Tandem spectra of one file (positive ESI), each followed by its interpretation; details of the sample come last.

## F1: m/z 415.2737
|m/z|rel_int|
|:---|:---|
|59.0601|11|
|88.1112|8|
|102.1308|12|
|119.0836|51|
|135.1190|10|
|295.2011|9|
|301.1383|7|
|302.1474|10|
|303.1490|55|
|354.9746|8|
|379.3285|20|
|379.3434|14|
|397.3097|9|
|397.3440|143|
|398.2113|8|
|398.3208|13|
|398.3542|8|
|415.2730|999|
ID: Fragments with one fitting formula: 88.1112 C5H14N+, 59.0601 C2H7N2+. Formula: undetermined. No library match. It comes off at 223 s.

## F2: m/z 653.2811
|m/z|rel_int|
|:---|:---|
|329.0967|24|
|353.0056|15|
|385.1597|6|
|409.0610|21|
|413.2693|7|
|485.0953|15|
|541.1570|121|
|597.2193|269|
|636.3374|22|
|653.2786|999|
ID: Neutral losses: C4H8 to 597.2193. Candidate ion formulas, none certain: C32H45O14+ (87% of fragment height); C36H40F3N2O6+ (91% of fragment height). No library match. It comes off at 222 s.

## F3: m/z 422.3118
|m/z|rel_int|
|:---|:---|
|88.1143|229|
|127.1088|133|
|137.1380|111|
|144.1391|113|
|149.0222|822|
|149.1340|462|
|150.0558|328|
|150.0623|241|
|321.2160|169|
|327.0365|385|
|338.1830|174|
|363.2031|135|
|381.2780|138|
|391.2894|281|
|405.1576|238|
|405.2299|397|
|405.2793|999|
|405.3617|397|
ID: Fragments with one fitting formula: 144.1391 C8H18NO+. Formula: undetermined. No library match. It comes off at 229 s.

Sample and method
Organism or sample type: Homo sapiens
This injection: strain: HuH-7 Lok; material: cultured hepatoma cells; time: 24 h; genotype: PPP1R3B knockdown (shRNA 2640); method: positive mode QTOF lipidomics; treatment: oleic acid 200 uM; medium: delipidated serum DMEM
Data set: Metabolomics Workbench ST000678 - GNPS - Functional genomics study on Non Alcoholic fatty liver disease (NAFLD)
